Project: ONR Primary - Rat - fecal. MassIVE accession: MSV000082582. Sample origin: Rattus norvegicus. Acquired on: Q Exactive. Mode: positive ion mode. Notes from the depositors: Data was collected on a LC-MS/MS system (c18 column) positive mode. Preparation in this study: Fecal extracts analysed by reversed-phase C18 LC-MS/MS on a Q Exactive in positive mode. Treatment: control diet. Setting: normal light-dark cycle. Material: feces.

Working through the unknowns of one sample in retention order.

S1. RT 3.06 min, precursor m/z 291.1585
105.0700:9[C8H9+] 131.0858:14[C10H11+] 135.0807:9[C9H11O+] 166.0864:100 171.0808:11[C12H11O+] 185.1324:11[C14H17+] 199.1488:14[C15H19+ (loss of C2H4O4)] 201.1275:9[C14H17O+ (loss of C3H6O3)] 209.1326:43[C16H17+ (loss of CH6O4)] 227.1435:71[C16H19O+ (loss of CH2O2 + H2O)] 245.1541:11[C16H21O2+ (loss of CH2O2)] 255.1392:13[C17H19O2+ (loss of 2 H2O)] 273.1490:34[C17H21O3+ (loss of H2O)] 291.1597:42[C17H23O4+ (precursor)]
Result: Ion formula probably C17H23O4+. Estimated probability 0.80.

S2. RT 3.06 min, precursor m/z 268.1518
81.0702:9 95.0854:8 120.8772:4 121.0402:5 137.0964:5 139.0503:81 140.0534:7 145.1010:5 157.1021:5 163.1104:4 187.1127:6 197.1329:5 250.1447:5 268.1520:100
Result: The ion is C12H23NNaO4+. This ion alone may not settle the call.

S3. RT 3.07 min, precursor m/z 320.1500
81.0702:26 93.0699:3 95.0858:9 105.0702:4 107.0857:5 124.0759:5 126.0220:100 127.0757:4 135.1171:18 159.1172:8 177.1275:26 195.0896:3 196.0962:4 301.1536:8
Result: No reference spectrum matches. Formula: undetermined. Small ions: 159.1172 C12H15+, 135.1171 C10H15+, 124.0759 C7H10NO+, 107.0857 C8H11+, 95.0858 C7H11+, 81.0702 C6H9+.

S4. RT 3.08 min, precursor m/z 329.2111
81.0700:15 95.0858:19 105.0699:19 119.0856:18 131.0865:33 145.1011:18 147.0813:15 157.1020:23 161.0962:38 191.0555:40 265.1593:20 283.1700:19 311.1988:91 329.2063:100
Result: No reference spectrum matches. Formula: undetermined. Neutral losses: C2H6O to 283.1700. Small ions: 157.1020 C12H13+, 145.1011 C11H13+, 119.0856 C9H11+, 105.0699 C8H9+, 95.0858 C7H11+, 81.0700 C6H9+.

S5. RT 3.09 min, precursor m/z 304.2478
81.0701:31[C6H9+] 95.0857:40[C7H11+] 109.1013:22[C8H13+] 121.1013:39[C9H13+] 133.1010:18[C10H13+] 137.0963:28[C9H13O+] 180.1025:21 223.0838:78 250.2170:31[C16H28NO+ (loss of 3 H2O)] 257.1905:30 258.1938:17 268.2271:100[C16H30NO2+ (loss of 2 H2O)] 286.2370:71[C16H32NO3+ (loss of H2O)] 304.2479:79[C16H34NO4+ (precursor)]
Result: Ion formula probably C16H34NO4+. Estimated probability 0.50.

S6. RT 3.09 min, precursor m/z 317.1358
73.0288:14[C3H5O2+] 89.0598:100[C4H9O2+] 102.0677:9 105.0701:10[C8H9+] 107.0859:13[C8H11+] 133.0859:28[C6H13O3+] 157.1017:11[C12H13+] 159.1174:11[C12H15+] 252.1969:24 253.1956:31 270.2065:33 271.2076:30 299.2006:33 317.1371:96[C16H22NaO5+ (precursor)]
Result: The ion is C16H22NaO5+. A better scan would help confirm this. Estimated probability 0.90.

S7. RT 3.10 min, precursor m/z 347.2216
95.0856:13[C7H11+] 107.0854:12[C8H11+] 119.0858:9[C9H11+] 123.0805:8[C8H11O+] 131.0857:11[C10H11+] 133.1013:10[C10H13+] 145.1013:11[C11H13+] 147.1172:9[C11H15+] 148.0737:15 171.1173:9[C13H15+] 204.0633:64 311.2003:14[C21H27O2+ (loss of 2 H2O)] 329.2116:11[C21H29O3+ (loss of H2O)] 347.2227:100[C21H31O4+ (precursor)]
Result: Likely formula C21H30O4 ([M+H]+, ion C21H31O4+). Estimated probability 0.76.
Chance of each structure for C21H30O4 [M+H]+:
9% CC12CCC(O)CC1=CCC1C2C(=O)CC2(C)C(C(=O)CO)CCC12
6% CC12CCC(O)CC1=CCC1C2CCC2(C)C3C4COC12OC3CO4
85% other

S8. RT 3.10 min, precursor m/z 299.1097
81.0704:2[C6H9+] 101.0598:3[C5H9O2+] 123.0440:1 127.0367:4[C4H8NaO3+] 131.0858:2 133.1015:2 145.1014:16[C11H13+] 147.1166:2[C11H15+] 171.1172:2 195.0629:25[C8H12NaO4+] 199.1235:7 213.0736:41[C8H14NaO5+ (loss of C4H6O2)] 253.1959:4 299.1100:100[C12H20NaO7+ (precursor)]
Result: Tentatively 3R-[3R-(3R-Hydroxybutyryloxy)-butyryloxy)buteric acid, CC(O)CC(=O)OC(C)CC(=O)OC(C)CC(=O)O (C12H20O7, [M+Na]+). Estimated probability 0.64.
Chance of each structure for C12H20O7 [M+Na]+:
64% 3R-[3R-(3R-Hydroxybutyryloxy)-butyryloxy)buteric acid, CC(O)CC(=O)OC(C)CC(=O)OC(C)CC(=O)O
36% other

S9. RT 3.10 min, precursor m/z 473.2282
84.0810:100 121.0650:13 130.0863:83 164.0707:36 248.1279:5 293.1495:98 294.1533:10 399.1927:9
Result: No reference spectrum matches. Tentative formulas, best first: C25H33N2O7+ (score 0.75, explains 90%). Under C25H33N2O7+: fragment formulas: 399.1927 C22H27N2O5+, 293.1495 C15H21N2O4+, 248.1279 C14H18NO3+, 164.0707 C9H10NO2+, 130.0863 C6H12NO2+, 121.0650 C8H9O+, 84.0810 C5H10N+.

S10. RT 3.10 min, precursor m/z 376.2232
70.0655:100[C4H8N+] 84.0810:43[C5H10N+] 86.0965:44[C5H12N+] 104.0528:26 120.0811:7[C8H10N+] 130.0863:28[C6H12NO2+] 172.1158:32 183.1494:14[C10H19N2O+] 211.1443:7[C11H19N2O2+] 217.1370:62 245.1317:7[C19H17+] 245.1856:7[C12H25N2O3+] 263.1394:56[C14H19N2O3+] 376.2209:14[C20H30N3O4+ (precursor)]
Result: Likely formula C20H29N3O4 ([M+H]+, ion C20H30N3O4+). Estimated probability 0.73.

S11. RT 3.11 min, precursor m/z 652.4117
87.0444:15[C4H7O2+] 89.0598:100[C4H9O2+ (piece *CCOCCO)] 133.0860:47[C6H13O3+ (piece *CCOCCOCCO)] 174.9858:3 177.1122:8[C8H17O4+ (piece *CCOCCOCCOCCO)] 204.8636:3 213.0286:3 248.7332:3 503.0031:4 524.8193:3 545.2340:4 579.5231:4
Result: Likely HO-PEG14-OH, OCCOCCOCCOCCOCCOCCOCCOCCOCCOCCOCCOCCOCCOCCO (C28H58O15, [M+NH4]+). Likely class: Organooxygen compounds. Estimated probability 0.84.
Chance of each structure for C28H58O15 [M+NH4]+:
84% HO-PEG14-OH, OCCOCCOCCOCCOCCOCCOCCOCCOCCOCCOCCOCCOCCOCCO
16% other

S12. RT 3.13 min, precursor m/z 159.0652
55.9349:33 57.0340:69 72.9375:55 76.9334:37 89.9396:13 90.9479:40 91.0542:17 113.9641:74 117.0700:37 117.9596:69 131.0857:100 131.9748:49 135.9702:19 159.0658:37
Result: Ion formula probably C7H11O4+. A better scan would help confirm this.

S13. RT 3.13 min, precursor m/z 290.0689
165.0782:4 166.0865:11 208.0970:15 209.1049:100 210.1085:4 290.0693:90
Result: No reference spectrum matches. Tentative formulas, best first: C11H16NO6S+ (score 0.84, explains 92%). Top candidate: [M+H]+ of C11H15NO6S. Under C11H16NO6S+: fragment formulas: 208.0970 C11H14NO3+, 166.0865 C9H12NO2+.

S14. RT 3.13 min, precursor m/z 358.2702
83.0857:4[C6H11+] 86.0966:100[C5H12N+] 126.0914:13[C7H12NO+] 199.1807:38[C11H23N2O+] 227.1758:16[C12H23N2O2+] 245.1863:6[C12H25N2O3+] 258.1485:4
Result: Likely formula C18H35N3O4 ([M+H]+, ion C18H36N3O4+). Estimated probability 0.97.
Chance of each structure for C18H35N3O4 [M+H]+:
15% Leu-leu-leu, CC(C)CC(N)C(=O)NC(CC(C)C)C(=O)NC(CC(C)C)C(=O)O
4% Ile-Ile-Ile, CCC(C)C(N)C(=O)NC(C(=O)NC(C(=O)O)C(C)CC)C(C)CC
81% other

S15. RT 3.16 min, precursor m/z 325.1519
146.0578:17[C7H9NNaO+] 164.0705:6[C9H10NO2+] 182.0812:5[C9H12NO3+] 184.0734:3 202.0840:100[C10H13NNaO2+] 203.0875:5 247.1480:12 265.1593:14 281.1626:3
Result: Ion formula probably C17H22N2NaO3+. Estimated probability 0.74.

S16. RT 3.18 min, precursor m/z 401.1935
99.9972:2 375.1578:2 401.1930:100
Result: Ion formula probably C21H30NaO6+. A better scan would help confirm this.

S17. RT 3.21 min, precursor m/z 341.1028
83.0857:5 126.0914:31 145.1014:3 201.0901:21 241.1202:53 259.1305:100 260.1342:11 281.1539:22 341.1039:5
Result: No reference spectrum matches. Formula: undetermined. Small ions: 126.0914 C7H12NO+, 83.0857 C6H11+.

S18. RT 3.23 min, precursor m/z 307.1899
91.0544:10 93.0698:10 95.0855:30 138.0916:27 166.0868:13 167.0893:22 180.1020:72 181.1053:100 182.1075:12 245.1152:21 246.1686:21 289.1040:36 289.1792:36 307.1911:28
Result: Ion formula probably C18H27O4+. This ion alone may not settle the call. Much of the strong signal is not assigned to this ion.

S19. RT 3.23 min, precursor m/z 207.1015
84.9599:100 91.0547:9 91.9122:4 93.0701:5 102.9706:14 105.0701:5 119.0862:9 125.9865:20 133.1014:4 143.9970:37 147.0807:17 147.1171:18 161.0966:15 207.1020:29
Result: Likely calcium adduct ion: CaC6H19N2O3+. Estimated probability 0.75.

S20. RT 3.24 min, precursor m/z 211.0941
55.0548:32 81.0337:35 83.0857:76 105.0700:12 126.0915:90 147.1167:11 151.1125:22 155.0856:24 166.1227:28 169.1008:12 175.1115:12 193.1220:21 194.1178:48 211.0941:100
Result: Ion formula probably C9H16NaO4+.

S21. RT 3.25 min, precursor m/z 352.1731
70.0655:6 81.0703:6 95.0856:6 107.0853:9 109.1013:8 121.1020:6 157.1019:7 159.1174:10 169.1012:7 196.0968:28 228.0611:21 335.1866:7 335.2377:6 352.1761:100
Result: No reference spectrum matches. Formula: undetermined. Small ions: 169.1012 C13H13+, 159.1174 C12H15+, 157.1019 C12H13+, 121.1020 C9H13+, 109.1013 C8H13+, 107.0853 C8H11+, 95.0856 C7H11+, 81.0703 C6H9+, 70.0655 C4H8N+. Possible markers: 70.0655 (proline immonium).

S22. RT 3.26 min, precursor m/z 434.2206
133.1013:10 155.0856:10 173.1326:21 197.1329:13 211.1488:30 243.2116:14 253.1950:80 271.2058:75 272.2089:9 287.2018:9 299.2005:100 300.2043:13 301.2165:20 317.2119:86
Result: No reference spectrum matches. Formula: undetermined. Small ions: 173.1326 C13H17+, 155.0856 C12H11+, 133.1013 C10H13+.

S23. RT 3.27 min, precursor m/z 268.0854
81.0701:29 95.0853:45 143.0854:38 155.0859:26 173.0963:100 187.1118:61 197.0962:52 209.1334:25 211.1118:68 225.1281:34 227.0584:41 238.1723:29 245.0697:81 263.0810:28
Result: Likely calcium adduct ion: CaC11H18NO4+. Estimated probability 0.57.

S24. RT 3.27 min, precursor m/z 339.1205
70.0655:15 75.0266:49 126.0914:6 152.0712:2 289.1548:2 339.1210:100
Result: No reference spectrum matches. Tentative formulas, best first: C12H23N2O7S+ (score 0.08, explains 85%). Small ions: 126.0914 C7H12NO+, 70.0655 C4H8N+. Possible markers: 70.0655 (proline immonium).

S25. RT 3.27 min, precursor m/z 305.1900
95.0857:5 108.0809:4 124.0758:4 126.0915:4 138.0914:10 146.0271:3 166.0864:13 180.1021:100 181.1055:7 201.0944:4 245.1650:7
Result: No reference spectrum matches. Formula: undetermined. Small ions: 95.0857 C7H11+.

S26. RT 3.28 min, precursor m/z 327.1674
81.0700:4[C6H9+] 148.0734:40[C7H11NNaO+] 195.1180:3 202.0840:100[C10H13NNaO2+] 203.0872:4 327.1674:43[C17H24N2NaO3+ (precursor)]
Result: Ion formula probably C17H24N2NaO3+. Estimated probability 0.69.

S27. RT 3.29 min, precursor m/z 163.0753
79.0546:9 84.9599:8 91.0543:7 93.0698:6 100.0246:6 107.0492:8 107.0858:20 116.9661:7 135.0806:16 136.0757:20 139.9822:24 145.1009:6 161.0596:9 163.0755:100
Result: The ion is C10H11O2+.

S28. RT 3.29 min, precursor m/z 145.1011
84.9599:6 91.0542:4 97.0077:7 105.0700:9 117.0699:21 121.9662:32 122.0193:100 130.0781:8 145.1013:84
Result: The ion is C11H13+. A better scan would help confirm this. Much of the strong signal is not assigned to this ion.

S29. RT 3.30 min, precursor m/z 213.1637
55.0547:9[C4H7+] 81.0701:5[C6H9+] 83.0858:23[C6H11+] 126.0915:30 127.0949:5 131.0854:8[C10H11+ (loss of C6H10)] 143.0858:7[C11H11+ (loss of C5H10)] 145.1013:6[C11H13+ (loss of C5H8)] 157.1014:43[C12H13+ (loss of C4H8)] 166.1228:5 171.1169:19[C13H15+ (loss of C3H6)] 185.1324:6[C14H17+ (loss of C2H4)] 194.1176:12 213.1638:100[C16H21+ (precursor)]
Result: Ion formula probably C16H21+. Estimated probability 0.78.
